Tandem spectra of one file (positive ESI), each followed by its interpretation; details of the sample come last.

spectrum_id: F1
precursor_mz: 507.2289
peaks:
(97.064 m/z, 0.07) = C6H9O+
(109.063 m/z, 0.07) = C7H9O+
(120.080 m/z, 0.08) = C8H10N+
(121.065 m/z, 0.06) = C8H9O+
(123.079 m/z, 0.07) = C8H11O+
(130.063 m/z, 0.13) = C9H8N+
(144.042 m/z, 0.16)
(145.100 m/z, 0.08) = C11H13+
(158.060 m/z, 0.11) = C10H8NO+
(237.101 m/z, 0.42) = C15H13N2O+
(238.102 m/z, 0.07)
(255.112 m/z, 0.14) = C15H15N2O2+
(277.086 m/z, 0.20) = C18H13O3+
(292.173 m/z, 0.07)
(299.113 m/z, 0.07)
(311.174 m/z, 0.43) = C19H23N2O2+
(312.180 m/z, 0.12)
(327.113 m/z, 0.38)
(342.098 m/z, 0.11) = C21H14N2O3+•
(343.108 m/z, 0.23) = C21H15N2O3+
(355.108 m/z, 0.25) = C22H15N2O3+
(356.114 m/z, 0.07)
(369.088 m/z, 0.17) = C22H13N2O4+
(370.100 m/z, 0.14)
(371.101 m/z, 1.00) = C22H15N2O4+
(372.106 m/z, 0.17)
(382.098 m/z, 0.07)
(383.104 m/z, 0.48) = C23H15N2O4+
(384.106 m/z, 0.11)
(397.122 m/z, 0.06) = C29H17O2+
(420.142 m/z, 0.08)
(438.155 m/z, 0.23) = C27H22N2O4+•
(439.162 m/z, 0.19) = C27H23N2O4+ (loss of C5H8)
(440.164 m/z, 0.08)
(451.171 m/z, 0.13)
(507.227 m/z, 0.09) = precursor
Annotation: Tentative composition C32H31N2O4+. A better scan would help confirm this. It comes off at 5.3 min.
Ranked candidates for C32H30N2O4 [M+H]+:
- Asterriquinone, C=CC(C)(C)n1cc(C2=C(O)C(=O)C(c3cn(C(C)(C)C=C)c4ccccc34)=C(O)C2=O)c2ccccc21 0.07
- Demethylasterriquinone B1, C=CC(C)(C)c1[nH]c2ccccc2c1C1=C(O)C(=O)C(c2c[nH]c3c(CC=C(C)C)cccc23)=C(O)C1=O 0.05
- not listed 0.88

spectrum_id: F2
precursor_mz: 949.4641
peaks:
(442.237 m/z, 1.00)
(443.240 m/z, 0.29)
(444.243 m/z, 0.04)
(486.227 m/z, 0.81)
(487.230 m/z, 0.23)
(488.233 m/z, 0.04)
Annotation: Tentative composition C56H66N2NaO10+. This ion alone may not settle the call. It comes off at 5.3 min.

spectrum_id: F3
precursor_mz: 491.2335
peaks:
(81.070 m/z, 0.07) = C6H9+
(109.064 m/z, 0.08) = C7H9O+
(123.080 m/z, 0.20) = C8H11O+
(130.063 m/z, 0.07) = C9H8N+
(161.127 m/z, 0.07) = C7H17N2O2+
(209.076 m/z, 0.10)
(233.078 m/z, 0.07)
(260.101 m/z, 0.07)
(266.155 m/z, 0.07) = C18H20NO+
(267.092 m/z, 0.08) = C19H11N2+
(285.098 m/z, 0.07)
(305.179 m/z, 0.07)
(335.126 m/z, 0.08)
(339.112 m/z, 0.13) = C22H15N2O2+
(349.098 m/z, 0.15) = C23H13N2O2+
(351.109 m/z, 0.07) = C23H15N2O2+
(351.184 m/z, 0.11) = C25H23N2+
(352.180 m/z, 0.15) = C26H24O+•
(353.187 m/z, 0.10) = C26H25O+
(365.095 m/z, 0.14)
(366.100 m/z, 0.22) = C23H14N2O3+•
(367.107 m/z, 0.32) = C23H15N2O3+
(379.108 m/z, 0.21) = C24H15N2O3+
(380.118 m/z, 0.22) = C29H16O+•
(393.124 m/z, 0.11) = C25H17N2O3+ (loss of C7H14)
(422.162 m/z, 0.26)
(423.169 m/z, 0.21) = C27H23N2O3+ (loss of C5H8)
(424.170 m/z, 0.07)
(435.176 m/z, 0.09)
(442.232 m/z, 0.16)
(443.243 m/z, 0.12)
(444.243 m/z, 1.00)
(445.251 m/z, 0.18)
(449.182 m/z, 0.10) = C29H25N2O3+ (loss of C3H6)
(489.233 m/z, 0.10)
(489.316 m/z, 0.09)
Annotation: Composition C32H31N2O3+; not identified further. A better scan would help confirm this. It comes off at 5.3 min.

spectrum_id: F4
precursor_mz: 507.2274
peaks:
(130.065 m/z, 0.01)
(158.059 m/z, 0.04) = C10H8NO+
(170.059 m/z, 0.01)
(198.054 m/z, 0.01)
(271.121 m/z, 0.01)
(299.116 m/z, 0.02)
(313.096 m/z, 0.02)
(314.104 m/z, 0.02)
(315.113 m/z, 0.02)
(327.113 m/z, 0.17) = C21H15N2O2+
(328.116 m/z, 0.04)
(341.092 m/z, 0.02)
(342.098 m/z, 0.10)
(343.107 m/z, 0.21) = C21H15N2O3+
(344.110 m/z, 0.05)
(355.108 m/z, 0.16) = C22H15N2O3+
(356.111 m/z, 0.05)
(369.087 m/z, 0.04)
(370.094 m/z, 0.13) = C22H14N2O4+•
(371.102 m/z, 1.00) = C22H15N2O4+
(372.105 m/z, 0.26)
(373.110 m/z, 0.04)
(382.094 m/z, 0.01)
(383.103 m/z, 0.23) = C23H15N2O4+
(384.105 m/z, 0.06)
(395.101 m/z, 0.01)
(397.118 m/z, 0.02)
(421.154 m/z, 0.04)
(422.160 m/z, 0.01)
(423.134 m/z, 0.01)
(423.168 m/z, 0.02)
(438.157 m/z, 0.07)
(439.164 m/z, 0.16) = C27H23N2O4+ (loss of C5H8)
(440.168 m/z, 0.05)
(451.161 m/z, 0.01)
(507.228 m/z, 0.04) = precursor
Annotation: C32H31N2O4+; most likely C32H30N2O4 as [M+H]+. No structure assigned. It comes off at 5.4 min.
Ranked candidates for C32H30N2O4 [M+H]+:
- Asterriquinone, C=CC(C)(C)n1cc(C2=C(O)C(=O)C(c3cn(C(C)(C)C=C)c4ccccc34)=C(O)C2=O)c2ccccc21 0.11
- Demethylasterriquinone B1, C=CC(C)(C)c1[nH]c2ccccc2c1C1=C(O)C(=O)C(c2c[nH]c3c(CC=C(C)C)cccc23)=C(O)C1=O 0.07
- C=CC(C)(C)n1cc(C2=C(O)C(=O)C(c3cc4ccccc4n3C(C)(C)C=C)=C(O)C2=O)c2ccccc21 0.04
- isoARQ, C=CC(C)(C)n1cc(C2=C(O)C(=O)C(c3c(CC=C(C)C)[nH]c4ccccc34)=C(O)C2=O)c2ccccc21 0.03
- not listed 0.75

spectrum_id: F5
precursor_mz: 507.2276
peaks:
(69.068 m/z, 0.02)
(130.063 m/z, 0.02)
(158.059 m/z, 0.09) = C10H8NO+
(170.059 m/z, 0.02)
(271.121 m/z, 0.02)
(277.087 m/z, 0.04)
(287.113 m/z, 0.02)
(299.116 m/z, 0.03)
(314.104 m/z, 0.02)
(315.111 m/z, 0.03)
(327.112 m/z, 0.22) = C21H15N2O2+
(328.118 m/z, 0.05)
(337.098 m/z, 0.02)
(341.093 m/z, 0.03)
(342.099 m/z, 0.12) = C21H14N2O3+•
(343.107 m/z, 0.25) = C21H15N2O3+
(344.110 m/z, 0.05)
(355.106 m/z, 0.17) = C22H15N2O3+
(356.106 m/z, 0.04)
(369.086 m/z, 0.07) = C22H13N2O4+
(370.093 m/z, 0.15) = C22H14N2O4+•
(371.102 m/z, 1.00) = C22H15N2O4+
(372.104 m/z, 0.26)
(373.106 m/z, 0.04)
(382.092 m/z, 0.02)
(383.103 m/z, 0.24) = C23H15N2O4+
(384.106 m/z, 0.05)
(396.110 m/z, 0.02)
(397.114 m/z, 0.03)
(398.122 m/z, 0.02)
(411.169 m/z, 0.02)
(421.156 m/z, 0.04)
(438.155 m/z, 0.09)
(439.163 m/z, 0.11) = C27H23N2O4+ (loss of C5H8)
(440.167 m/z, 0.05)
(507.226 m/z, 0.05) = precursor
Annotation: C32H31N2O4+; most likely C32H30N2O4 as [M+H]+. No structure assigned. It comes off at 5.4 min.
Ranked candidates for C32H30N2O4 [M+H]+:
- Asterriquinone, C=CC(C)(C)n1cc(C2=C(O)C(=O)C(c3cn(C(C)(C)C=C)c4ccccc34)=C(O)C2=O)c2ccccc21 0.11
- Demethylasterriquinone B1, C=CC(C)(C)c1[nH]c2ccccc2c1C1=C(O)C(=O)C(c2c[nH]c3c(CC=C(C)C)cccc23)=C(O)C1=O 0.07
- C=CC(C)(C)n1cc(C2=C(O)C(=O)C(c3cc4ccccc4n3C(C)(C)C=C)=C(O)C2=O)c2ccccc21 0.04
- isoARQ, C=CC(C)(C)n1cc(C2=C(O)C(=O)C(c3c(CC=C(C)C)[nH]c4ccccc34)=C(O)C2=O)c2ccccc21 0.03
- not listed 0.75

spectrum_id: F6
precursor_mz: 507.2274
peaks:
(158.058 m/z, 0.10) = C10H8NO+
(170.057 m/z, 0.05)
(182.097 m/z, 0.04)
(208.075 m/z, 0.05) = C14H10NO+
(234.089 m/z, 0.04) = C16H12NO+
(277.089 m/z, 0.04)
(313.093 m/z, 0.05) = C20H13N2O2+
(314.103 m/z, 0.04)
(327.112 m/z, 0.25) = C21H15N2O2+
(328.114 m/z, 0.05)
(341.089 m/z, 0.10) = C21H13N2O3+
(342.097 m/z, 0.18) = C21H14N2O3+•
(343.107 m/z, 0.26) = C21H15N2O3+
(344.109 m/z, 0.07)
(355.109 m/z, 0.16) = C22H15N2O3+
(356.112 m/z, 0.04)
(367.107 m/z, 0.04)
(369.086 m/z, 0.06) = C22H13N2O4+
(370.093 m/z, 0.20) = C22H14N2O4+•
(371.102 m/z, 1.00) = C22H15N2O4+
(372.105 m/z, 0.26)
(373.114 m/z, 0.05) = C22H17N2O4+
(381.085 m/z, 0.04)
(382.093 m/z, 0.05)
(383.102 m/z, 0.31) = C23H15N2O4+
(384.104 m/z, 0.09)
(419.140 m/z, 0.06) = C27H19N2O3+ (loss of C5H12O)
(421.155 m/z, 0.06)
(436.142 m/z, 0.06)
(437.148 m/z, 0.13) = C27H21N2O4+ (loss of C5H10)
(438.156 m/z, 0.19) = C27H22N2O4+•
(439.164 m/z, 0.15) = C27H23N2O4+ (loss of C5H8)
(440.165 m/z, 0.05)
(451.165 m/z, 0.04)
(505.211 m/z, 0.04)
(507.227 m/z, 0.06) = precursor
Annotation: C32H31N2O4+; most likely C32H30N2O4 as [M+H]+. No structure assigned. It comes off at 5.5 min.
Ranked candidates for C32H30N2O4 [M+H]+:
- Asterriquinone, C=CC(C)(C)n1cc(C2=C(O)C(=O)C(c3cn(C(C)(C)C=C)c4ccccc34)=C(O)C2=O)c2ccccc21 0.11
- Demethylasterriquinone B1, C=CC(C)(C)c1[nH]c2ccccc2c1C1=C(O)C(=O)C(c2c[nH]c3c(CC=C(C)C)cccc23)=C(O)C1=O 0.07
- C=CC(C)(C)n1cc(C2=C(O)C(=O)C(c3cc4ccccc4n3C(C)(C)C=C)=C(O)C2=O)c2ccccc21 0.04
- isoARQ, C=CC(C)(C)n1cc(C2=C(O)C(=O)C(c3c(CC=C(C)C)[nH]c4ccccc34)=C(O)C2=O)c2ccccc21 0.03
- not listed 0.75

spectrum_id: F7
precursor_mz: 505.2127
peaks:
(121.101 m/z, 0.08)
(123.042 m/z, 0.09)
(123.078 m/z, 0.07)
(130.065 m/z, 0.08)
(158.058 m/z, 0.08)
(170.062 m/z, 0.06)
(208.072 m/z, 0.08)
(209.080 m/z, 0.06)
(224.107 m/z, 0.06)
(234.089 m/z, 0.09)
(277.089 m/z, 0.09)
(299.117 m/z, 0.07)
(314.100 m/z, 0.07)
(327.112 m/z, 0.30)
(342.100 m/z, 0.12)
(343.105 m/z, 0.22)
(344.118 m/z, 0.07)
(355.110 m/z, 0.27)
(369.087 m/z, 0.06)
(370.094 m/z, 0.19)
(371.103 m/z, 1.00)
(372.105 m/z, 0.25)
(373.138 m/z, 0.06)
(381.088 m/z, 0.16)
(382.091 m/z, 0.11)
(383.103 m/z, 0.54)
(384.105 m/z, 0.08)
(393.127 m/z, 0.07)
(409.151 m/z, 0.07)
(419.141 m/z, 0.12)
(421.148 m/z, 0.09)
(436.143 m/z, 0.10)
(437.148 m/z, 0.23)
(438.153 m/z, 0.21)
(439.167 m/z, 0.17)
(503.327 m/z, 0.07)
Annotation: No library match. Formula: undetermined. Losses from the precursor: C5H8 to 437.148. By mass alone: 130.065 C9H8N+, 121.101 C9H13+. It comes off at 5.6 min.

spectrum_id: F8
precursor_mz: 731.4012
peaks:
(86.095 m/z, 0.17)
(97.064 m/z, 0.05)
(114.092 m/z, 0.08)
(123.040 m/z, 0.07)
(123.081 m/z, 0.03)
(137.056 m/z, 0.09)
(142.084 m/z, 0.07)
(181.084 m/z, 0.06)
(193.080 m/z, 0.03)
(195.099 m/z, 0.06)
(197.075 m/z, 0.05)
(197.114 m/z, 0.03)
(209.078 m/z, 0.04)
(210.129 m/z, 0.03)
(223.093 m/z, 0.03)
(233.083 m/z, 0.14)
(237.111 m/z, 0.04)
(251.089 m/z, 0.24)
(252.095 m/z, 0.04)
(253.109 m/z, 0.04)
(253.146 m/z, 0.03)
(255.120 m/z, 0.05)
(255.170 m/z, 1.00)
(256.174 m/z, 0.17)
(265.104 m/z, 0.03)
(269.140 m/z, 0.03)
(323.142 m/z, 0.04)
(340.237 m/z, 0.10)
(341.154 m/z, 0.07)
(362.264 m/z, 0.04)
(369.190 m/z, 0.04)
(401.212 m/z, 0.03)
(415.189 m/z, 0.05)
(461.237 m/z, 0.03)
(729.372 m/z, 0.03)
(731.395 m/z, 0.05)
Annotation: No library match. Formula: undetermined. By mass alone: 114.092 C6H12NO+, 86.095 C5H12N+. It comes off at 5.6 min.

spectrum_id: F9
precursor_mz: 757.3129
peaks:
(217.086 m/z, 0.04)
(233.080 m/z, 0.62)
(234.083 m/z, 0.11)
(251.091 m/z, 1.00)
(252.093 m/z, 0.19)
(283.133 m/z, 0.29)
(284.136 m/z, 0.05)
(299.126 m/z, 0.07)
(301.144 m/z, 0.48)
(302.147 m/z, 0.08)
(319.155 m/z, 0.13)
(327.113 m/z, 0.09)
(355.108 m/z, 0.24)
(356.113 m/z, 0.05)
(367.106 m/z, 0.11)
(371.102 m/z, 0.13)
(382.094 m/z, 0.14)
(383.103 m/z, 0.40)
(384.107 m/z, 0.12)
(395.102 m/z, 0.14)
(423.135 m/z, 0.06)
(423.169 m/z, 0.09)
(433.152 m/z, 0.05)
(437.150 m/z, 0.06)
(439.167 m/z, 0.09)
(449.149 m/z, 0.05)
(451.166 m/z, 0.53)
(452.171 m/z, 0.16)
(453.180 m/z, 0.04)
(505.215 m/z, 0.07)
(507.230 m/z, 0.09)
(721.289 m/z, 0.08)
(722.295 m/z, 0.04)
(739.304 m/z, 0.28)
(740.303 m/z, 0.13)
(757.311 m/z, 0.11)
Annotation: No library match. Ranked ion formulas (unconfirmed): C39H47F2N2O11+ 0.80; C48H46NaO7+ 0.13. Top candidate: [M+H]+ of C39H46F2N2O11. If C39H47F2N2O11+: main product ions: 739.304 C39H45F2N2O10+, 721.289 C39H43F2N2O9+. Losses from the precursor: H2O to 739.304. It comes off at 5.6 min.

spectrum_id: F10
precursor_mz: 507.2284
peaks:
(158.058 m/z, 0.05)
(198.055 m/z, 0.01)
(277.088 m/z, 0.02)
(313.100 m/z, 0.01)
(315.111 m/z, 0.02)
(327.113 m/z, 0.03)
(341.092 m/z, 0.02)
(342.098 m/z, 0.05)
(343.108 m/z, 0.28)
(344.109 m/z, 0.07)
(355.107 m/z, 0.03)
(370.095 m/z, 0.03)
(371.102 m/z, 1.00) = C22H15N2O4+
(372.106 m/z, 0.26)
(373.109 m/z, 0.02)
(383.102 m/z, 0.08) = C23H15N2O4+
(384.106 m/z, 0.03)
(421.156 m/z, 0.01)
(438.158 m/z, 0.02)
(439.168 m/z, 0.04)
Annotation: C32H31N2O4+; most likely C32H30N2O4 as [M+H]+. No structure assigned. It comes off at 5.6 min.
Ranked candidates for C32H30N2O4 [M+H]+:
- Asterriquinone, C=CC(C)(C)n1cc(C2=C(O)C(=O)C(c3cn(C(C)(C)C=C)c4ccccc34)=C(O)C2=O)c2ccccc21 0.11
- Demethylasterriquinone B1, C=CC(C)(C)c1[nH]c2ccccc2c1C1=C(O)C(=O)C(c2c[nH]c3c(CC=C(C)C)cccc23)=C(O)C1=O 0.07
- C=CC(C)(C)n1cc(C2=C(O)C(=O)C(c3cc4ccccc4n3C(C)(C)C=C)=C(O)C2=O)c2ccccc21 0.04
- isoARQ, C=CC(C)(C)n1cc(C2=C(O)C(=O)C(c3c(CC=C(C)C)[nH]c4ccccc34)=C(O)C2=O)c2ccccc21 0.03
- not listed 0.75

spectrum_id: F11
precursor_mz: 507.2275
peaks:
(158.059 m/z, 0.07) = C10H8NO+
(159.064 m/z, 0.01)
(170.059 m/z, 0.01)
(198.054 m/z, 0.01)
(276.093 m/z, 0.01)
(277.086 m/z, 0.03)
(313.095 m/z, 0.01)
(314.107 m/z, 0.01)
(315.109 m/z, 0.03)
(327.112 m/z, 0.05) = C21H15N2O2+
(328.113 m/z, 0.01)
(341.092 m/z, 0.04)
(342.100 m/z, 0.05)
(343.107 m/z, 0.26) = C21H15N2O3+
(344.108 m/z, 0.06)
(355.105 m/z, 0.03)
(356.108 m/z, 0.01)
(369.089 m/z, 0.01)
(370.096 m/z, 0.04)
(371.102 m/z, 1.00) = C22H15N2O4+
(372.105 m/z, 0.25)
(373.111 m/z, 0.04)
(383.103 m/z, 0.10) = C23H15N2O4+
(384.106 m/z, 0.02)
(438.156 m/z, 0.02)
(439.167 m/z, 0.03)
(440.172 m/z, 0.01)
(451.165 m/z, 0.01)
(505.389 m/z, 0.01)
(507.223 m/z, 0.01) = precursor
Annotation: C32H31N2O4+; most likely C32H30N2O4 as [M+H]+. No structure assigned. It comes off at 5.6 min.
Ranked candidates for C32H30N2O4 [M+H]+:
- Asterriquinone, C=CC(C)(C)n1cc(C2=C(O)C(=O)C(c3cn(C(C)(C)C=C)c4ccccc34)=C(O)C2=O)c2ccccc21 0.11
- Demethylasterriquinone B1, C=CC(C)(C)c1[nH]c2ccccc2c1C1=C(O)C(=O)C(c2c[nH]c3c(CC=C(C)C)cccc23)=C(O)C1=O 0.07
- C=CC(C)(C)n1cc(C2=C(O)C(=O)C(c3cc4ccccc4n3C(C)(C)C=C)=C(O)C2=O)c2ccccc21 0.04
- isoARQ, C=CC(C)(C)n1cc(C2=C(O)C(=O)C(c3c(CC=C(C)C)[nH]c4ccccc34)=C(O)C2=O)c2ccccc21 0.03
- not listed 0.75

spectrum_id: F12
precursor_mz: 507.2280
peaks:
(123.040 m/z, 0.07) = C2H7N2O4+
(123.080 m/z, 0.07) = C8H11O+
(137.054 m/z, 0.05) = C3H9N2O4+
(161.094 m/z, 0.06)
(165.088 m/z, 0.06)
(182.092 m/z, 0.07)
(195.098 m/z, 0.07)
(210.087 m/z, 0.07)
(276.092 m/z, 0.08)
(277.087 m/z, 0.21) = C21H11N+•
(315.110 m/z, 0.06) = C20H15N2O2+
(327.113 m/z, 0.27)
(328.111 m/z, 0.09) = C25H14N+
(339.114 m/z, 0.05) = C22H15N2O2+
(341.098 m/z, 0.05)
(342.098 m/z, 0.07)
(343.108 m/z, 0.20)
(344.109 m/z, 0.08)
(355.108 m/z, 0.23) = C22H15N2O3+
(367.113 m/z, 0.06)
(369.090 m/z, 0.05)
(370.093 m/z, 0.23) = C22H14N2O4+•
(371.103 m/z, 1.00) = C22H15N2O4+
(372.106 m/z, 0.36)
(373.107 m/z, 0.09)
(383.105 m/z, 0.34)
(384.105 m/z, 0.12)
(395.172 m/z, 0.07) = C26H23N2O2+
(421.152 m/z, 0.07) = C27H21N2O3+ (loss of C5H10O)
(438.157 m/z, 0.17)
(439.167 m/z, 0.13)
(447.338 m/z, 0.06)
(451.167 m/z, 0.07) = C28H23N2O4+ (loss of C4H8)
(505.280 m/z, 0.06)
(505.391 m/z, 0.12)
(507.229 m/z, 0.10) = precursor
Annotation: Tentative composition C32H31N2O4+. It comes off at 5.7 min.
Ranked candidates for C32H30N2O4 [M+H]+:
- Asterriquinone, C=CC(C)(C)n1cc(C2=C(O)C(=O)C(c3cn(C(C)(C)C=C)c4ccccc34)=C(O)C2=O)c2ccccc21 0.11
- Demethylasterriquinone B1, C=CC(C)(C)c1[nH]c2ccccc2c1C1=C(O)C(=O)C(c2c[nH]c3c(CC=C(C)C)cccc23)=C(O)C1=O 0.07
- C=CC(C)(C)n1cc(C2=C(O)C(=O)C(c3cc4ccccc4n3C(C)(C)C=C)=C(O)C2=O)c2ccccc21 0.04
- isoARQ, C=CC(C)(C)n1cc(C2=C(O)C(=O)C(c3c(CC=C(C)C)[nH]c4ccccc34)=C(O)C2=O)c2ccccc21 0.03
- not listed 0.75

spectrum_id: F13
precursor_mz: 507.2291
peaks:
(95.085 m/z, 0.05) = C7H11+
(97.062 m/z, 0.06)
(99.044 m/z, 0.06) = C5H7O2+
(179.069 m/z, 0.06) = C10H11O3+
(181.083 m/z, 0.06)
(182.094 m/z, 0.06)
(194.060 m/z, 0.06) = C13H8NO+
(209.117 m/z, 0.06) = C12H17O3+
(266.109 m/z, 0.05)
(276.091 m/z, 0.06)
(277.090 m/z, 0.21)
(313.101 m/z, 0.05) = C25H13+
(315.112 m/z, 0.05) = C20H15N2O2+
(327.113 m/z, 0.23) = C21H15N2O2+
(328.116 m/z, 0.06)
(341.093 m/z, 0.06) = C21H13N2O3+
(342.104 m/z, 0.09)
(343.105 m/z, 0.28) = C21H15N2O3+
(344.110 m/z, 0.06)
(355.106 m/z, 0.15) = C22H15N2O3+
(356.112 m/z, 0.11) = C22H16N2O3+•
(369.088 m/z, 0.14) = C22H13N2O4+
(370.091 m/z, 0.12) = C22H14N2O4+•
(371.104 m/z, 1.00) = C22H15N2O4+
(372.103 m/z, 0.24)
(382.097 m/z, 0.06)
(383.102 m/z, 0.29) = C23H15N2O4+
(384.102 m/z, 0.06)
(419.141 m/z, 0.06)
(421.153 m/z, 0.07) = C27H21N2O3+ (loss of C5H10O)
(438.159 m/z, 0.10)
(439.161 m/z, 0.16) = C27H23N2O4+ (loss of C5H8)
(451.174 m/z, 0.06)
(505.337 m/z, 0.06)
(505.388 m/z, 0.11)
(507.234 m/z, 0.10)
Annotation: Tentative composition C32H31N2O4+. It comes off at 5.7 min.
Ranked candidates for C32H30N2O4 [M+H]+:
- Asterriquinone, C=CC(C)(C)n1cc(C2=C(O)C(=O)C(c3cn(C(C)(C)C=C)c4ccccc34)=C(O)C2=O)c2ccccc21 0.11
- Demethylasterriquinone B1, C=CC(C)(C)c1[nH]c2ccccc2c1C1=C(O)C(=O)C(c2c[nH]c3c(CC=C(C)C)cccc23)=C(O)C1=O 0.07
- C=CC(C)(C)n1cc(C2=C(O)C(=O)C(c3cc4ccccc4n3C(C)(C)C=C)=C(O)C2=O)c2ccccc21 0.04
- isoARQ, C=CC(C)(C)n1cc(C2=C(O)C(=O)C(c3c(CC=C(C)C)[nH]c4ccccc34)=C(O)C2=O)c2ccccc21 0.03
- not listed 0.75

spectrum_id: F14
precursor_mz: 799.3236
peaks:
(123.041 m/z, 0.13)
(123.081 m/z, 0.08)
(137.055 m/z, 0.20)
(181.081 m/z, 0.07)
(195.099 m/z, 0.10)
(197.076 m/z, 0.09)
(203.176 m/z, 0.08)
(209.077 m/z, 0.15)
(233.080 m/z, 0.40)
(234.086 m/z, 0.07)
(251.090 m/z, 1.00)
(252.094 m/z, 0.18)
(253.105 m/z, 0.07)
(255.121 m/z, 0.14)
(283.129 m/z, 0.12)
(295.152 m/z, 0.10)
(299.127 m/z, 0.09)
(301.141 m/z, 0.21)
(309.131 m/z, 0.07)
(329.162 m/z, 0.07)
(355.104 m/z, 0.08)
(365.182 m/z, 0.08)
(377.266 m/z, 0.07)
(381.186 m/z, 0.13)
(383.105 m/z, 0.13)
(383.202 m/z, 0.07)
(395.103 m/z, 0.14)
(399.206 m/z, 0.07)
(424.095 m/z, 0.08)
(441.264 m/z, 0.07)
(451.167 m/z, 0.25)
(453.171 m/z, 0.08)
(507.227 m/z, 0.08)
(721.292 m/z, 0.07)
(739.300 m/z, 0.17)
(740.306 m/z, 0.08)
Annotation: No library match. Formula: undetermined. Losses from the precursor: C2H4O2 to 739.300. By mass alone: 123.081 C8H11O+. It comes off at 5.8 min.

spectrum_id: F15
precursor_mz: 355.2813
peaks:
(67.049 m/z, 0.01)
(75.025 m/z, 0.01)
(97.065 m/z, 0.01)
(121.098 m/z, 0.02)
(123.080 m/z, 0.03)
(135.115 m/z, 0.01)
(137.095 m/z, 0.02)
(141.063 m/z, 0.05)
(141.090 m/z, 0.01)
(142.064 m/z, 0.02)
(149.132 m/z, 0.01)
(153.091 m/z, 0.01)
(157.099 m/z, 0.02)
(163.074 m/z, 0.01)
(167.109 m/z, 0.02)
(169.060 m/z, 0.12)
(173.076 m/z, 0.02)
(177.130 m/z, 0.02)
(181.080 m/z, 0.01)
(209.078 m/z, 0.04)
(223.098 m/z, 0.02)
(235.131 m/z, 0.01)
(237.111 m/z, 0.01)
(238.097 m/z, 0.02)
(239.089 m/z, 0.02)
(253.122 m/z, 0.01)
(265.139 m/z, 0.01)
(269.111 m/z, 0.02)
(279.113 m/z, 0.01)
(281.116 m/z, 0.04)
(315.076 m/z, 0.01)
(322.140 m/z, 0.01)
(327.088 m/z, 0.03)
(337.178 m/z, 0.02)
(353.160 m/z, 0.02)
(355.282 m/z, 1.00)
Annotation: Tentative composition C21H39O4+. A better scan would help confirm this. It comes off at 5.8 min.

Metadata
Species: Aspergillus terreus
Mass spectrometer: impact HD
Preparation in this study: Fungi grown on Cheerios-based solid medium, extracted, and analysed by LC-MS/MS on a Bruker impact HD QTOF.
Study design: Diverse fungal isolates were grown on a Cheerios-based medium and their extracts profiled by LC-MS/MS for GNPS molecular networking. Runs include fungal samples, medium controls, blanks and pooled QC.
Medium: Cheerios-based medium
Material: fungal culture extract
Title: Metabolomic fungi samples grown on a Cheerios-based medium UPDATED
Keywords: Metabolomic, fungi, Microbes, Cheerios
Accession: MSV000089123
